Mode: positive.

MsmsSpectrum(spectrum="S1", precursor_mz=388.2530, data={386.2505: 5, 371.2248: 17, 345.2282: 6, 216.1253: 6, 207.1338: 7, 206.1354: 19, 205.1314: 100, 178.1207: 11, 167.0560: (6, "C5H11O6+"), 149.0238: (22, "C8H5O3+")})
Annotation: Tentative composition C16H38NO9+. Observed at 3.4 min.

MsmsSpectrum(spectrum="S2", precursor_mz=393.2090, data={393.2095: (100, "precursor"), 370.9394: 7, 299.1264: 7, 212.1211: 5, 209.0654: (6, "C7H13O7+"), 205.1306: 18, 167.0329: 13, 150.0262: 7, 149.0246: (29, "C8H5O3+")})
Annotation: [M+Na]+ of C16H34O9; best candidate, uncertain: Octaethylene glycol, OCCOCCOCCOCCOCCOCCOCCOCCO. This ion alone may not settle the call. Observed at 3.4 min.

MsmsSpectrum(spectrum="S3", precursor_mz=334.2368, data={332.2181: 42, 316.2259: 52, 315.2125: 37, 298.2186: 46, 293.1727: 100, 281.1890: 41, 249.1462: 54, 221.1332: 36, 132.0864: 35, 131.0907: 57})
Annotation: Composition C20H32NO3+; not identified further. Much of the strong signal is not assigned to this ion. Observed at 3.9 min.

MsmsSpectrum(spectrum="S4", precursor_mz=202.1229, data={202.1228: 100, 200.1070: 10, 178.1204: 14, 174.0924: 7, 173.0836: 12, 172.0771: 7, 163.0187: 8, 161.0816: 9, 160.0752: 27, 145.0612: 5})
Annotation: Ion C13H16NO+, likely [M+H]+ of C13H15NO; structure open. Observed at 4.0 min.

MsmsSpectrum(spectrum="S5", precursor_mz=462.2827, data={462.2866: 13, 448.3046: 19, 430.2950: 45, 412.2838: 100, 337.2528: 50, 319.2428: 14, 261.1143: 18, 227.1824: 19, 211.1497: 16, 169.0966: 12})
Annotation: Tentative composition C26H40NO6+. Observed at 5.2 min.

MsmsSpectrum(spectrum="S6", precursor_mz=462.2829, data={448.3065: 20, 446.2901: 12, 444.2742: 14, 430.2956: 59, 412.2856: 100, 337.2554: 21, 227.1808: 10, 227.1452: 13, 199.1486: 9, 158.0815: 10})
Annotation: Tentative composition C26H40NO6+. Observed at 5.7 min.

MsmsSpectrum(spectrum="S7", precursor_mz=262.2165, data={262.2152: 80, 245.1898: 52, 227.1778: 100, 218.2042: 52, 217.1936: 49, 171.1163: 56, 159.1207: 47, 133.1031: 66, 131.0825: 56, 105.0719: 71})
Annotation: Composition C17H28NO+; not identified further. Observed at 5.7 min.

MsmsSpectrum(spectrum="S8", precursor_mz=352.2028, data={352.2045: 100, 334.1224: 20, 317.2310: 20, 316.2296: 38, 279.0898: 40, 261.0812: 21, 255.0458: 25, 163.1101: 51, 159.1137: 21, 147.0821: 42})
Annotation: Not annotated. Observed at 5.7 min.

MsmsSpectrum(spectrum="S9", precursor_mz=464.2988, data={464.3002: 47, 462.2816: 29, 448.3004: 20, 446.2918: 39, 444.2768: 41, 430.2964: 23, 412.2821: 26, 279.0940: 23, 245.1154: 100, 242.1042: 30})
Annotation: Losses from the precursor: H2O to 446.2918. Observed at 5.7 min.

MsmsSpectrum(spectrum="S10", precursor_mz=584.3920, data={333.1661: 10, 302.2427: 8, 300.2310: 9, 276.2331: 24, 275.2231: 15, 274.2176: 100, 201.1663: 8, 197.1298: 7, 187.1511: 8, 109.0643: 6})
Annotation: No confident match or formula. Observed at 6.0 min.

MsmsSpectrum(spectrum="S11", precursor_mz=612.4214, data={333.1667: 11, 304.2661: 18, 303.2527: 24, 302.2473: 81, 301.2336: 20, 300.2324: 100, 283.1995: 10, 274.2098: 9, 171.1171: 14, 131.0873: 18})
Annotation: Fragments with one fitting formula: 171.1171 C13H15+. Observed at 6.0 min.

MsmsSpectrum(spectrum="S12", precursor_mz=464.3003, data={464.2997: (100, "precursor"), 448.3003: 16, 447.2922: 43, 446.2907: (93, "C26H40NO5+ (loss of H2O)"), 429.2816: 9, 428.2819: (33, "C26H38NO4+ (loss of 2 H2O)"), 283.2149: 10, 190.1087: (20, "C8H16NO4+"), 107.0887: 8, 105.0677: 12})
Annotation: Tentative composition C26H42NO6+. Observed at 6.2 min.

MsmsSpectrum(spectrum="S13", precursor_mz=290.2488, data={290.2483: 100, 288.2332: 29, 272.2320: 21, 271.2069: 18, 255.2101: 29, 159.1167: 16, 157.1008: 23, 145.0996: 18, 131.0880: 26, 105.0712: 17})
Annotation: Composition C19H32NO+; not identified further. Observed at 6.3 min.

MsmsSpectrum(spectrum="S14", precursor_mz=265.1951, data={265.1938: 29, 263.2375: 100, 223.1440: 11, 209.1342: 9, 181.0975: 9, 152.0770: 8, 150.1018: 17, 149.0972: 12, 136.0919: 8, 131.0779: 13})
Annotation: No annotation. Observed at 6.3 min.

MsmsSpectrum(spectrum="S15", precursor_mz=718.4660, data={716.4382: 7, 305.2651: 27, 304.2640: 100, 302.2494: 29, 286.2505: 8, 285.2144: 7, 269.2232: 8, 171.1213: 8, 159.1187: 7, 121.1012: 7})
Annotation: Fragments with one fitting formula: 121.1012 C9H13+. Observed at 6.5 min.

MsmsSpectrum(spectrum="S16", precursor_mz=323.2480, data={323.2480: (100, "precursor"), 321.2708: 5, 255.1850: (6, "C17H23N2+ (loss of C5H8)"), 241.1700: (6, "C16H21N2+ (loss of C6H10)"), 188.1290: 9, 187.1244: (7, "C12H15N2+"), 149.1084: (6, "C9H13N2+"), 147.0917: (6, "C9H11N2+"), 136.1027: 7, 109.0753: (15, "C6H9N2+")})
Annotation: Ion C22H31N2+, likely [M+H]+ of C22H30N2; structure open. Observed at 6.6 min.

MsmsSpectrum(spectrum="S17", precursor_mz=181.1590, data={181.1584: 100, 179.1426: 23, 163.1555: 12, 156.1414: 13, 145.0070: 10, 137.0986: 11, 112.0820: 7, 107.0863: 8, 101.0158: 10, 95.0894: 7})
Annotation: Ion C12H21O+, likely [M+H]+ of C12H20O; structure open. Observed at 6.7 min.

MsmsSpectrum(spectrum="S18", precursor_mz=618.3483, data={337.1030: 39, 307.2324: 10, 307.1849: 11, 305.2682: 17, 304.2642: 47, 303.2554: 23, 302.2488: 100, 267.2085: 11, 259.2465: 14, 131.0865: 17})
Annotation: Fragments with one fitting formula: 131.0865 C10H11+. Observed at 6.8 min.

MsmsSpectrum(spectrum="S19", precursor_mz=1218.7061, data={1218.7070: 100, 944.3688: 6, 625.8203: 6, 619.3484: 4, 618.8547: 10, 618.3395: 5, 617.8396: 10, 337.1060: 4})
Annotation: Tentative composition C60H97N11NaO14+. This ion alone may not settle the call. Observed at 6.8 min.

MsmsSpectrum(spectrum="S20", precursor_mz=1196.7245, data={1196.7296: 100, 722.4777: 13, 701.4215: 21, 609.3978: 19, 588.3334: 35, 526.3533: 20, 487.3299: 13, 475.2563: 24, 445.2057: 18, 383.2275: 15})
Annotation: Tentative composition C60H98N11O14+. Observed at 6.8 min.

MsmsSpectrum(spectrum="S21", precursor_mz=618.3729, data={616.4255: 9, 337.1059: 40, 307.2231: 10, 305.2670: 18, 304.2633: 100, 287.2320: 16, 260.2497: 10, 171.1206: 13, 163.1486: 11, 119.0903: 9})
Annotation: Fragments with one fitting formula: 163.1486 C12H19+. Observed at 7.0 min.

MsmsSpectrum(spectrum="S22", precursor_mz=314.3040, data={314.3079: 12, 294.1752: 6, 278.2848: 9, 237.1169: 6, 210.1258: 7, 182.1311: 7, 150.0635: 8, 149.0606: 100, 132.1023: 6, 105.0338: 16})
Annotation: Formula candidates: C19H40NO2+ (score 0.77, explains 42%). If right, neutral C19H39NO2, [M+H]+. Under C19H40NO2+: assigned ions: 278.2848 C19H36N+, 132.1023 C6H14NO2+. Observed at 7.1 min.

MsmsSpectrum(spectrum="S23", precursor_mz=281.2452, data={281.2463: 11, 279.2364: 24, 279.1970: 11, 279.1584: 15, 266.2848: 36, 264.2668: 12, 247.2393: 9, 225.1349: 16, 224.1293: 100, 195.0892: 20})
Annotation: No confident match or formula. Observed at 7.2 min.

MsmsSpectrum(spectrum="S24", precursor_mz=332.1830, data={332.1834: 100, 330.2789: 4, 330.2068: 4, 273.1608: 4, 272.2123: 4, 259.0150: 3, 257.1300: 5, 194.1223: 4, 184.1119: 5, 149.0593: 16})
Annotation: No confident match or formula. Observed at 7.2 min.

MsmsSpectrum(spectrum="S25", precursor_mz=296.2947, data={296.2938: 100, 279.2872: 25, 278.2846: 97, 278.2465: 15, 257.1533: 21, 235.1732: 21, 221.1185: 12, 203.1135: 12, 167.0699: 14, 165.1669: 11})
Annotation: Tentative composition C19H38NO+. Observed at 7.3 min.

MsmsSpectrum(spectrum="S26", precursor_mz=298.3106, data={298.3109: (79, "precursor"), 296.2967: 2, 282.3132: 5, 282.2767: 8, 281.3042: 30, 280.3006: (100, "C19H38N+ (loss of H2O)"), 278.2850: 5, 123.1184: 3, 100.9965: 2, 95.0866: (5, "C7H11+")})
Annotation: Composition C19H40NO+; not identified further. A better scan would help confirm this. Observed at 7.6 min.

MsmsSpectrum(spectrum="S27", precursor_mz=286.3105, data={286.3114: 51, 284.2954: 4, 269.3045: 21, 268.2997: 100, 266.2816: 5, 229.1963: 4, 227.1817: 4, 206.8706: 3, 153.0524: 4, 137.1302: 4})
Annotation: Formula candidates: C18H40NO+ (score 0.76, explains 29%). If right, neutral C18H39NO, [M+H]+. Losses from the precursor: H2O to 268.2997. Observed at 7.7 min.

MsmsSpectrum(spectrum="S28", precursor_mz=312.3264, data={312.3267: (93, "precursor"), 295.3195: 29, 294.3158: (100, "C20H40N+ (loss of H2O)"), 293.3062: 6, 292.3026: 18, 237.1135: 6, 209.1175: 14, 191.1071: 6, 149.0612: 12, 95.0860: (8, "C7H11+")})
Annotation: Ion C20H42NO+, likely [M+H]+ of C20H41NO; structure open. Observed at 7.8 min.

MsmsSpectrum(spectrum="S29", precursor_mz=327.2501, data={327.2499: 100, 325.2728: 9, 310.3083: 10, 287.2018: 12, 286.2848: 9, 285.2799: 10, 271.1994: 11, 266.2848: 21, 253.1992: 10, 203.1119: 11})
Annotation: Unknown. Observed at 8.0 min.

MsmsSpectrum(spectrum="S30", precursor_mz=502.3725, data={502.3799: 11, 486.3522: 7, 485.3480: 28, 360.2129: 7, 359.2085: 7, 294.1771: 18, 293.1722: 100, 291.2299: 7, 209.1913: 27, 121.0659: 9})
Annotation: Losses from the precursor: NH3 to 485.3480. Fragments with one fitting formula: 121.0659 C8H9O+. Observed at 8.1 min.

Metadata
Sample origin: Tunicata
Mass spectrometer: Bruker Maxis qTOF
Preparation in this study: Tunicate extracts analysed on a Bruker Maxis qTOF mass spectrometer.
Study design: Extracts of South African tunicates were profiled by LC-MS/MS for molecular networking. The runs are individual collected specimens with no designed comparison.
Method: Bruker Maxis qTOF
Material: tunicate extract
Setting: South Africa marine collection
Dataset: South African Tunicate Collection
